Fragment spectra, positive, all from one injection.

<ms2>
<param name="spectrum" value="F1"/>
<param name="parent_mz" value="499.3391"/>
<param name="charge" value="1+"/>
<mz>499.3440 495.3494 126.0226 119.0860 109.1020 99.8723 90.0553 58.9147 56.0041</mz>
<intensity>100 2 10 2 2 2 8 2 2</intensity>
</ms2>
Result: Fragments with one fitting formula: 119.0860 C9H11+, 109.1020 C8H13+, 90.0553 C3H8NO2+. Elutes at 5.0 min.

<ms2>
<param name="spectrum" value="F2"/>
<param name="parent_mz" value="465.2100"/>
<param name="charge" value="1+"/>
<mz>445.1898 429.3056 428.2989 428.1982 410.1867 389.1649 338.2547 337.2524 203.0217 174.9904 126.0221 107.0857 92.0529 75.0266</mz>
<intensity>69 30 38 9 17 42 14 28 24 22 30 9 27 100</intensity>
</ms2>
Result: Fragments with one fitting formula: 107.0857 C8H11+. Elutes at 5.0 min.

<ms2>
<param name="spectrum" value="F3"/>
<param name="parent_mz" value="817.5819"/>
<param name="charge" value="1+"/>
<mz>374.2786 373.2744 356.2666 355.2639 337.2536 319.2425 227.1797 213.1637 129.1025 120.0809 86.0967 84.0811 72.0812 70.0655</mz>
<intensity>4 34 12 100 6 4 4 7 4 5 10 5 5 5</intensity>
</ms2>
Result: Fragments with one fitting formula: 86.0967 C5H12N+, 84.0811 C5H10N+, 72.0812 C4H10N+, 70.0655 C4H8N+. Elutes at 5.1 min.

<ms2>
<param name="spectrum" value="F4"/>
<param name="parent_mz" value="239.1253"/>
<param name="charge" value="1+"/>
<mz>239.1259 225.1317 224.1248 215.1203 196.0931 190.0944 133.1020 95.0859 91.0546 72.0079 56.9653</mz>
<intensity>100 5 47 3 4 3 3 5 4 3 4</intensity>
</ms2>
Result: Fragments with one fitting formula: 95.0859 C7H11+. Elutes at 5.1 min.

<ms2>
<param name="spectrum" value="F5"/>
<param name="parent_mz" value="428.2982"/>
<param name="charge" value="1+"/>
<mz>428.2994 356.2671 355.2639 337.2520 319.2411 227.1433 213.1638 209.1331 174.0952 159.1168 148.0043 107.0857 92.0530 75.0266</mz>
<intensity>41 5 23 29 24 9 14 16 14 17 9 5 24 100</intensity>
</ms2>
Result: Best ion formula, uncertain: C27H42NOS+. (p = 0.51). Elutes at 5.1 min.
Peaks:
  428.2994 C27H42NOS+ (precursor)
  337.2520 C24H33O+ loss of C3H9NS
  227.1433 C16H19O+
  213.1638 C16H21+
  209.1331 C16H17+
  174.0952 C8H16NOS+
  159.1168 C12H15+
  107.0857 C8H11+
  92.0530 C3H10NS+
  75.0266 C3H7S+
Chance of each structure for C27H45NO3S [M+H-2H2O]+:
  CSCCNC(=O)CCC(C)C1CCC2C3C=CC4CC(O)CCC4(C)C3CC(O)C12C (in silico): 19%
  other: 81%

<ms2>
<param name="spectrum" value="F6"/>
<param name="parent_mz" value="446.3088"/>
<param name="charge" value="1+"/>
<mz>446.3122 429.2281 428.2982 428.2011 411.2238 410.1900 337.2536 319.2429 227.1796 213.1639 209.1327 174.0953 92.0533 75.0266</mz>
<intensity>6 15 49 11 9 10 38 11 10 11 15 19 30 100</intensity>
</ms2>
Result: [M+H-2H2O]+ of C27H47NO4S; best candidate, uncertain: CSCCNC(=O)CCC(C)C1CCC2C3C(O)CC4CC(O)CCC4(C)C3CC(O)C12C. (p = 0.64). Elutes at 5.1 min.
Peaks:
  446.3122 C27H44NO2S+ (precursor)
  428.2982 C27H42NOS+ loss of H2O
  337.2536 C24H33O+
  319.2429 C24H31+
  227.1796 C17H23+
  213.1639 C16H21+
  209.1327 C16H17+
  174.0953 C8H16NOS+
  92.0533 C3H10NS+
  75.0266 C3H7S+
Chance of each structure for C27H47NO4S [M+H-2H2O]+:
  CSCCNC(=O)CCC(C)C1CCC2C3C(O)CC4CC(O)CCC4(C)C3CC(O)C12C: 64%
  other: 36%

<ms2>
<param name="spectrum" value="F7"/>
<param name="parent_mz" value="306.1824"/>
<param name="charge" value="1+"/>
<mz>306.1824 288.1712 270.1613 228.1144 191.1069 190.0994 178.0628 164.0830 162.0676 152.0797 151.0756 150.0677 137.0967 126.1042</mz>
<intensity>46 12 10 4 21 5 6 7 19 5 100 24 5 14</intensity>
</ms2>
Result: Losses from the precursor: H2O to 288.1712, 2 H2O to 270.1613. Tentative formulas, best first: C16H24N3O3+ (96% of fragment height). The first would be C16H23N3O3 as [M+H]+. Under C16H24N3O3+: fragments: 288.1712 C16H22N3O2+, 270.1613 C16H20N3O+, 228.1144 C13H14N3O+, 191.1069 C12H15O2+, 164.0830 C8H10N3O+, 151.0756 C9H11O2+, 137.0967 C9H13O+. Elutes at 5.1 min.

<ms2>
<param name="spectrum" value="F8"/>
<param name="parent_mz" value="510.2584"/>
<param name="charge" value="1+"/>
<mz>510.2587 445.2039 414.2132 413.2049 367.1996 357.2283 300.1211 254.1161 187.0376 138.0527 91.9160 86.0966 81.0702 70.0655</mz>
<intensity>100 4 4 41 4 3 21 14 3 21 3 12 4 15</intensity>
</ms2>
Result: Ion C26H37N3NaO6+, likely [M+Na]+ of C26H37N3O6; structure open. (p = 0.76). Elutes at 5.1 min.
Peaks:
  510.2587 C26H37N3NaO6+ (precursor)
  413.2049 C21H30N2NaO5+ loss of C5H7NO
  367.1996 C20H28N2NaO3+
  357.2283 C19H33O6+
  300.1211 C15H19NNaO4+
  254.1161 C14H17NNaO2+
  138.0527 C5H9NNaO2+
  86.0966 C5H12N+
  81.0702 C6H9+
  70.0655 C4H8N+

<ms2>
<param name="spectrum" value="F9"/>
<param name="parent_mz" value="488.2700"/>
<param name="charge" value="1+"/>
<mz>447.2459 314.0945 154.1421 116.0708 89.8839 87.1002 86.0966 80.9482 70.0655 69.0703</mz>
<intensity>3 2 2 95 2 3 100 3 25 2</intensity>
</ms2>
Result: Fragments with one fitting formula: 116.0708 C5H10NO2+, 86.0966 C5H12N+, 70.0655 C4H8N+. Tentative formulas, best first: C20H42NO12+ (73% of fragment height). Elutes at 5.1 min.

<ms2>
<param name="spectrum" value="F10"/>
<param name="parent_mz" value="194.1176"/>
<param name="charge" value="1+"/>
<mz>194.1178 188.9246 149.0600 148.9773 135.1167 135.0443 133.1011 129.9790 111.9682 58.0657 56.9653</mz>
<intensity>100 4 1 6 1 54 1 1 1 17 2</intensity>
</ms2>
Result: [M]+ of C11H16NO2; best candidate, uncertain: (4-carboxyphenyl)methyl-trimethylazanium, C[N+](C)(C)Cc1ccc(C(=O)O)cc1. (p = 0.56). Elutes at 5.2 min.
Peaks:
  194.1178 C11H16NO2+ (precursor)
  135.0443 C8H7O2+ loss of C3H9N
  58.0657 C3H8N+
Chance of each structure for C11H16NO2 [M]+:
  (4-carboxyphenyl)methyl-trimethylazanium, C[N+](C)(C)Cc1ccc(C(=O)O)cc1: 56%
  (3-carboxyphenyl)methyl-trimethylazanium, C[N+](C)(C)Cc1cccc(C(=O)O)c1: 6%
  other: 38%

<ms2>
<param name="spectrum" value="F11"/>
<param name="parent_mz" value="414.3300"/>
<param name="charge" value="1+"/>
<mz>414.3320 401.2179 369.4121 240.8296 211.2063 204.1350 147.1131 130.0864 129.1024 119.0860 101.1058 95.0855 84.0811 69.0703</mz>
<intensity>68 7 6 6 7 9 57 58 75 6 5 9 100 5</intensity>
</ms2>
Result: Fragments with one fitting formula: 147.1131 C6H15N2O2+, 130.0864 C6H12NO2+, 119.0860 C9H11+, 95.0855 C7H11+, 84.0811 C5H10N+, 69.0703 C5H9+. Elutes at 5.2 min.

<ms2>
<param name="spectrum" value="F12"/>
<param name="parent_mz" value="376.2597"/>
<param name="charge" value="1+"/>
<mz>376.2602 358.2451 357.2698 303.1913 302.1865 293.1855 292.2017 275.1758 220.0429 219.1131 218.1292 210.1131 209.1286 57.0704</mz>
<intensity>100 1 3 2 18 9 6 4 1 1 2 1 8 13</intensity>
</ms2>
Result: Likely CC(C)(C)C(=O)Nc1cc(NC(=O)C(C)(C)C)cc(NC(=O)C(C)(C)C)c1 (C21H33N3O3, [M+H]+). Class: Benzene and substituted derivatives. (p = 0.74). Elutes at 5.2 min.
Peaks:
  376.2602 C21H34N3O3+ (precursor)
  302.1865 C17H24N3O2+ loss of C4H10O
  293.1855 C16H25N2O3+ loss of C5H9N
  292.2017 C16H26N3O2+ from *Nc1cc(NC(=O)C(C)(C)C)cc(NC(=O)C(C)(C)C)c1
  275.1758 C16H23N2O2+ from *c1cc(NC(=O)C(C)(C)C)cc(NC(=O)C(C)(C)C)c1
  219.1131 C12H15N2O2+
  218.1292 C12H16N3O+
  209.1286 C11H17N2O2+
  57.0704 C4H9+ from *C(C)(C)C
Chance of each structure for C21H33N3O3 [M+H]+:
  CC(C)(C)C(=O)Nc1cc(NC(=O)C(C)(C)C)cc(NC(=O)C(C)(C)C)c1: 74%
  other: 26%

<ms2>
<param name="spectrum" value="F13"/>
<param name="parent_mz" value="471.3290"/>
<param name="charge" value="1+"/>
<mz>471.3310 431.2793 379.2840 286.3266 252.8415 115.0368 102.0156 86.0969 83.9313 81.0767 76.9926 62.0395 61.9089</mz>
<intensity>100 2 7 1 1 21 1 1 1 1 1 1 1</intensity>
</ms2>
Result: Ion C24H48NaO7+, likely [M+Na]+ of C24H48O7; structure open. This scan alone may not settle the call. (p = 0.87). Elutes at 5.3 min.
Peaks:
  471.3310 C24H48NaO7+ (precursor)
  115.0368 C3H8NaO3+

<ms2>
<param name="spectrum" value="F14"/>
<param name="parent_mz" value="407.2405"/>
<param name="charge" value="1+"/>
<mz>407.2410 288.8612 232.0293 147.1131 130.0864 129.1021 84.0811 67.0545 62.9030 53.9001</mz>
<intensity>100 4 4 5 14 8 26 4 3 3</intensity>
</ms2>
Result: Fragments with one fitting formula: 147.1131 C6H15N2O2+, 130.0864 C6H12NO2+, 84.0811 C5H10N+, 67.0545 C5H7+. Tentative formulas, best first: C19H31N6O4+ (68% of fragment height). Elutes at 5.4 min.

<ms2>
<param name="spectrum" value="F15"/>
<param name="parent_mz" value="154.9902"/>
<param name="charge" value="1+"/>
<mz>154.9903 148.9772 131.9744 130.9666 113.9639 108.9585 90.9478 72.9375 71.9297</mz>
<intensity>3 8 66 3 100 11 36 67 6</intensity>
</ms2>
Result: Reads as inorganic or metal-containing ion. (p = 0.80). Elutes at 5.4 min.

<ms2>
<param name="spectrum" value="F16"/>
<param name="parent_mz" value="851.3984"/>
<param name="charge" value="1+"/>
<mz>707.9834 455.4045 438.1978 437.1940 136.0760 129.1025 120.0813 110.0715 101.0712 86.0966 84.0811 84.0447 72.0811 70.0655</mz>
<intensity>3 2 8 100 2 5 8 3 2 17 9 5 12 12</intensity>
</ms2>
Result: Fragments with one fitting formula: 120.0813 C8H10N+, 86.0966 C5H12N+, 84.0811 C5H10N+, 84.0447 C4H6NO+, 72.0811 C4H10N+, 70.0655 C4H8N+. Elutes at 5.5 min.

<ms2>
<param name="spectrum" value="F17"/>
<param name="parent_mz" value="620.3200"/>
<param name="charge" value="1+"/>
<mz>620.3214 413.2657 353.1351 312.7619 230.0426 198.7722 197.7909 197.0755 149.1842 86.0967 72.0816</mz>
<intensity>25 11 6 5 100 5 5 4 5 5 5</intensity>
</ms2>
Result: Tentative formulas, best first: C29H51NO11P+ (57% of fragment height); C34H47NNaO8+ (57% of fragment height). Elutes at 5.5 min.

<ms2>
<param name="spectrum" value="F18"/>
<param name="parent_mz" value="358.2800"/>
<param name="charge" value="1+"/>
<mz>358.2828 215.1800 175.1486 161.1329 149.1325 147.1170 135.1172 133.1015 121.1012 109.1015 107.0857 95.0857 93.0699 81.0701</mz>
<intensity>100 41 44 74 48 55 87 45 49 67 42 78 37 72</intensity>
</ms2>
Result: Fragments with one fitting formula: 149.1325 C11H17+, 147.1170 C11H15+, 135.1172 C10H15+, 133.1015 C10H13+, 121.1012 C9H13+, 109.1015 C8H13+, 107.0857 C8H11+, 95.0857 C7H11+, 93.0699 C7H9+, 81.0701 C6H9+. Elutes at 5.5 min.

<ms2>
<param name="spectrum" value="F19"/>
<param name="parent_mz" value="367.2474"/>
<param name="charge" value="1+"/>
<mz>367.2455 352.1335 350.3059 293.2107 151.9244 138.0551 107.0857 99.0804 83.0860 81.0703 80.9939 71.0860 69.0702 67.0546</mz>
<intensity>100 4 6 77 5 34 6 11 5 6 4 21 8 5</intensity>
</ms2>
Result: Fragments with one fitting formula: 138.0551 C7H8NO2+, 107.0857 C8H11+, 99.0804 C6H11O+, 83.0860 C6H11+, 81.0703 C6H9+, 71.0860 C5H11+, 69.0702 C5H9+, 67.0546 C5H7+. Elutes at 5.5 min.

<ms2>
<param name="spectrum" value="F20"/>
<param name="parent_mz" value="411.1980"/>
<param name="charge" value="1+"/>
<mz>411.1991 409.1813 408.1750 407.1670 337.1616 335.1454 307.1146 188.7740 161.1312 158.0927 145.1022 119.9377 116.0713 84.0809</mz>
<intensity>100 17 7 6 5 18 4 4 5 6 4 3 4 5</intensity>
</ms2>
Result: Fragments with one fitting formula: 158.0927 C6H12N3O2+, 116.0713 C5H10NO2+, 84.0809 C5H10N+. Elutes at 5.6 min.

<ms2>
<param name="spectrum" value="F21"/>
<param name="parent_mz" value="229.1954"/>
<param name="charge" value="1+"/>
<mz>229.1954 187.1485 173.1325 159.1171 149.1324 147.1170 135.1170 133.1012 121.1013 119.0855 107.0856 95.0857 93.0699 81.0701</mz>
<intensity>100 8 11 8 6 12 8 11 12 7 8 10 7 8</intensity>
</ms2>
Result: Losses from the precursor: C3H6 to 187.1485, C4H8 to 173.1325. Fragments with one fitting formula: 173.1325 C13H17+, 159.1171 C12H15+, 149.1324 C11H17+, 147.1170 C11H15+, 135.1170 C10H15+, 133.1012 C10H13+, 121.1013 C9H13+, 119.0855 C9H11+, 107.0856 C8H11+, 95.0857 C7H11+, 93.0699 C7H9+, 81.0701 C6H9+. Elutes at 5.7 min.

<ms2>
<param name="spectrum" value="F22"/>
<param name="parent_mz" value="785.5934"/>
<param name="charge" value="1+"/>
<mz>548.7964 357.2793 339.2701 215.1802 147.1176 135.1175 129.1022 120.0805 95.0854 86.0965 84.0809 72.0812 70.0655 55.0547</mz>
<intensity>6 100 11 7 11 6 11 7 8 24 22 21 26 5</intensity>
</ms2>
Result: Fragments with one fitting formula: 147.1176 C11H15+, 135.1175 C10H15+, 120.0805 C8H10N+, 95.0854 C7H11+, 86.0965 C5H12N+, 84.0809 C5H10N+, 72.0812 C4H10N+, 70.0655 C4H8N+, 55.0547 C4H7+. Elutes at 5.7 min.

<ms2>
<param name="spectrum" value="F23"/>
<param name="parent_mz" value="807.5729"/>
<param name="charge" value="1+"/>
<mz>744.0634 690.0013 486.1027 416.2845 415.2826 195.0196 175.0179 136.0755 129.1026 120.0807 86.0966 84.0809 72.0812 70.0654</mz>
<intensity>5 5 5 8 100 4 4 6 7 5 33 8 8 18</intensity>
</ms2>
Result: Fragments with one fitting formula: 86.0966 C5H12N+, 84.0809 C5H10N+, 72.0812 C4H10N+, 70.0654 C4H8N+. Elutes at 5.7 min.

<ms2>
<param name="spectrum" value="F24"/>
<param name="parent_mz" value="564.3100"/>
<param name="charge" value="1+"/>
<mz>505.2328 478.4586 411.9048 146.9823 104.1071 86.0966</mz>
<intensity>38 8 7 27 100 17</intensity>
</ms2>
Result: Fragments with one fitting formula: 104.1071 C5H14NO+, 86.0966 C5H12N+. Elutes at 5.7 min.

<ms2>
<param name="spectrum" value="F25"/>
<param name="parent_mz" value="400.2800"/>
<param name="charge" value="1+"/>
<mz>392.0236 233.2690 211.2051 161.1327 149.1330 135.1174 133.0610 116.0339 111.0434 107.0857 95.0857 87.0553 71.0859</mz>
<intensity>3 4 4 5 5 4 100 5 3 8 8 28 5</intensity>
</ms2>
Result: [M+H]+ of C20H37N3O5; a weak lead is CCCCCCCCCCCCCC(=O)NCC(=O)NC(CC(N)=O)C(=O)O or something close to it. Class: Carboxylic acids and derivatives. (p = 0.52). Elutes at 5.7 min.
Peaks:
  211.2051 C14H27O+
  161.1327 C12H17+
  149.1330 C11H17+
  135.1174 C10H15+
  133.0610 C4H9N2O3+
  116.0339 C4H6NO3+
  107.0857 C8H11+
  95.0857 C7H11+
  87.0553 C3H7N2O+
  71.0859 C5H11+
Chance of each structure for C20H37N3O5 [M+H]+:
  CCCCCCCCCCCCCC(=O)NCC(=O)NC(CC(N)=O)C(=O)O: 42%
  other: 58%

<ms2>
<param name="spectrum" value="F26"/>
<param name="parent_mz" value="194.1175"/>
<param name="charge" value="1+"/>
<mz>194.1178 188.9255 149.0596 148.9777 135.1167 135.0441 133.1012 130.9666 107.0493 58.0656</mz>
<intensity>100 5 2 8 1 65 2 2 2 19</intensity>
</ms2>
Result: [M]+ of C11H16NO2; best candidate, uncertain: (4-carboxyphenyl)methyl-trimethylazanium, C[N+](C)(C)Cc1ccc(C(=O)O)cc1. (p = 0.56). Elutes at 5.8 min.
Peaks:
  194.1178 C11H16NO2+ (precursor)
  135.0441 C8H7O2+ loss of C3H9N
  58.0656 C3H8N+
Chance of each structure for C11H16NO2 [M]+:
  (4-carboxyphenyl)methyl-trimethylazanium, C[N+](C)(C)Cc1ccc(C(=O)O)cc1: 56%
  (3-carboxyphenyl)methyl-trimethylazanium, C[N+](C)(C)Cc1cccc(C(=O)O)c1: 6%
  other: 38%

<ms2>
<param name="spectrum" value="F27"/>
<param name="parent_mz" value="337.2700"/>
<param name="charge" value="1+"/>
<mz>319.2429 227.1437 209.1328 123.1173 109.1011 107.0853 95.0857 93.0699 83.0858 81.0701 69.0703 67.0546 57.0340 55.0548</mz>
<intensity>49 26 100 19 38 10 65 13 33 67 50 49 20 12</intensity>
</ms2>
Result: Fragments with one fitting formula: 123.1173 C9H15+, 109.1011 C8H13+, 107.0853 C8H11+, 95.0857 C7H11+, 93.0699 C7H9+, 83.0858 C6H11+, 81.0701 C6H9+, 69.0703 C5H9+, 67.0546 C5H7+, 57.0340 C3H5O+, 55.0548 C4H7+. Elutes at 5.8 min.

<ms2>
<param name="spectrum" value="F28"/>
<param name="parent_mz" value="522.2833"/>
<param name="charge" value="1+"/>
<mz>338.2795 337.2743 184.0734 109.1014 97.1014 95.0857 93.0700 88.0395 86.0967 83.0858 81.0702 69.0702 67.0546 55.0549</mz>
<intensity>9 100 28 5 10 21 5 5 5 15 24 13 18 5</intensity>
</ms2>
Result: Tentatively the lipid LPS 18:2 (C24H44NO9P, [M+H]+). (p = 0.52). Elutes at 5.8 min.
Peaks:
  337.2743 C21H37O3+
  184.0734 C5H15NO4P+
  109.1014 C8H13+
  97.1014 C7H13+
  95.0857 C7H11+
  93.0700 C7H9+
  88.0395 C3H6NO2+
  86.0967 C5H12N+
  83.0858 C6H11+
  81.0702 C6H9+
  69.0702 C5H9+
  67.0546 C5H7+
  55.0549 C4H7+

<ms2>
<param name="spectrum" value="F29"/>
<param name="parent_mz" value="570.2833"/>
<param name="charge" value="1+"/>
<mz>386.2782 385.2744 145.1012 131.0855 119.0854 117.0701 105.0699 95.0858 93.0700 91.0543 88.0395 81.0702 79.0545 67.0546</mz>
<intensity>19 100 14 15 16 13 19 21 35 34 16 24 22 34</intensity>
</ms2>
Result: Likely the lipid LPS 22:6 (C28H44NO9P, [M+H]+). (p = 0.87). Elutes at 5.8 min.
Peaks:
  385.2744 C25H37O3+
  145.1012 C11H13+
  131.0855 C10H11+
  119.0854 C9H11+
  117.0701 C9H9+
  105.0699 C8H9+
  95.0858 C7H11+
  93.0700 C7H9+
  91.0543 C7H7+
  88.0395 C3H6NO2+
  81.0702 C6H9+
  79.0545 C6H7+
  67.0546 C5H7+

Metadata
Organism or sample type: Mus musculus
Acquired on: Q Exactive
Material: ileum
Method: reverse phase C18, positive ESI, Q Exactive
Extract: methanol-water (1:1)
Study: ABX 3D Mouse Plates 1-16
Repository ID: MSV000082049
